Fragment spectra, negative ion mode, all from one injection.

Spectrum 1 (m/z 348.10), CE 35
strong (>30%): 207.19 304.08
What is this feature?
Tentative composition C16H18N3O4S-. A better scan would help confirm this. Retention 2624 s.

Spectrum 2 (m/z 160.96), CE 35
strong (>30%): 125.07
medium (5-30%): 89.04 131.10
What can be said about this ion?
Composition C6H3Cl2O-; not identified further. A better scan would help confirm this. Retention 2624 s.

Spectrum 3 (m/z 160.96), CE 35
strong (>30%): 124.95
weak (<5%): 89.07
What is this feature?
Composition C6H3Cl2O-; not identified further. May be an in-source fragment. Retention 2626 s.

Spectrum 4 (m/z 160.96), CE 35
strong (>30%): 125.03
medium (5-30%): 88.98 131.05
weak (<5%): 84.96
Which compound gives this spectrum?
Composition C6H3Cl2O-; not identified further. A better scan would help confirm this. Retention 2628 s.

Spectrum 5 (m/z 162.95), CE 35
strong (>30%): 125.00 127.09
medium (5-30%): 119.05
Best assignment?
Tentative composition C6H3Cl2O-. What was isolated is the M+2 isotope of that ion. Retention 2628 s.

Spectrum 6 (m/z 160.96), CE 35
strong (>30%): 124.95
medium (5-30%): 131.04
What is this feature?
Composition C6H3Cl2O-; not identified further. A better scan would help confirm this. Retention 2630 s.

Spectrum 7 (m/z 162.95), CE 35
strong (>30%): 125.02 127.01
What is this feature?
Tentative composition C6H3Cl2O-. What was isolated is the M+2 isotope of that ion. Retention 2630 s.

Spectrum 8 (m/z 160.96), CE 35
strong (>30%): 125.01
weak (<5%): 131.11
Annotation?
Tentative composition C6H3Cl2O-. A better scan would help confirm this. Retention 2631 s.

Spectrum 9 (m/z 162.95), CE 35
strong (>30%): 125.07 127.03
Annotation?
Tentative composition C6H3Cl2O-. What was isolated is the M+2 isotope of that ion. Retention 2632 s.

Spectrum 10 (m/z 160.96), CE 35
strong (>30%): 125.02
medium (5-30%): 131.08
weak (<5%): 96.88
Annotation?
Tentative composition C6H3Cl2O-. A better scan would help confirm this. Retention 2633 s.

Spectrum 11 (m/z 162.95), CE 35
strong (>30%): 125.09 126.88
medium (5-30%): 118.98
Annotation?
Likely inorganic or metal-containing ion. Retention 2634 s.

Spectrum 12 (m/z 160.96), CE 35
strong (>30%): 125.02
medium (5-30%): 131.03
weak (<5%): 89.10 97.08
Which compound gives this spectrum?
Tentative composition C6H3Cl2O-. A better scan would help confirm this. Retention 2635 s.

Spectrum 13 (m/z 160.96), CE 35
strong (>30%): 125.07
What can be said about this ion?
Tentative composition C6H3Cl2O-. A better scan would help confirm this. Retention 2637 s.

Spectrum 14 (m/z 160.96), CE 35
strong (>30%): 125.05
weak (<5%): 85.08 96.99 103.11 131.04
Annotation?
Tentative composition C6H3Cl2O-. A better scan would help confirm this. Retention 2638 s.

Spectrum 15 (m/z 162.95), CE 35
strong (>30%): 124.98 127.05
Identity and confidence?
Tentative composition C6H3Cl2O-. What was isolated is the M+2 isotope of that ion. Retention 2641 s.

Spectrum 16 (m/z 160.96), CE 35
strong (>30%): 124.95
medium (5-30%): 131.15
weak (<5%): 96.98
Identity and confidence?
Tentative composition C6H3Cl2O-. A better scan would help confirm this. Retention 2642 s.

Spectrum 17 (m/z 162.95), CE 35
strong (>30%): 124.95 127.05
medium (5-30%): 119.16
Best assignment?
Tentative composition C6H3Cl2O-. What was isolated is the M+2 isotope of that ion. Retention 2643 s.

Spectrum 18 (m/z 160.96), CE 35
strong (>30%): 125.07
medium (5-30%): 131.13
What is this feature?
Composition C6H3Cl2O-; not identified further. A better scan would help confirm this. Retention 2644 s.

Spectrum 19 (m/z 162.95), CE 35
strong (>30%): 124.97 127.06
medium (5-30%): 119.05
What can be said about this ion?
Tentative composition C6H3Cl2O-. What was isolated is the M+2 isotope of that ion. Retention 2644 s.

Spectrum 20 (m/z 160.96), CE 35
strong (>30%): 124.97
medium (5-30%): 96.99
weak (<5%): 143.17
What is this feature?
Composition C6H3Cl2O-; not identified further. A better scan would help confirm this. Retention 2646 s.

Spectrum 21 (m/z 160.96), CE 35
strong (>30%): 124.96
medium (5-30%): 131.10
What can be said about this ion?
Composition C6H3Cl2O-; not identified further. A better scan would help confirm this. Retention 2647 s.

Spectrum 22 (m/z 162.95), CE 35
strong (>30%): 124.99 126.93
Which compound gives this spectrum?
Tentative composition C6H3Cl2O-. What was isolated is the M+2 isotope of that ion. Retention 2648 s.

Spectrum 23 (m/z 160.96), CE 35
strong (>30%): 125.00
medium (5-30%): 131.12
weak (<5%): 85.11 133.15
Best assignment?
Composition C6H3Cl2O-; not identified further. A better scan would help confirm this. Retention 2649 s.

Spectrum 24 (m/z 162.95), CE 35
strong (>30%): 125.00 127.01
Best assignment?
Tentative composition C6H3Cl2O-. What was isolated is the M+2 isotope of that ion. Retention 2650 s.

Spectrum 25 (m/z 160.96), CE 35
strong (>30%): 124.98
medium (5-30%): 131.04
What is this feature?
Tentative composition C6H3Cl2O-. A better scan would help confirm this. Retention 2651 s.

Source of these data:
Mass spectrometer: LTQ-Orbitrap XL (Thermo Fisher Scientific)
Run details: blank injection
Title: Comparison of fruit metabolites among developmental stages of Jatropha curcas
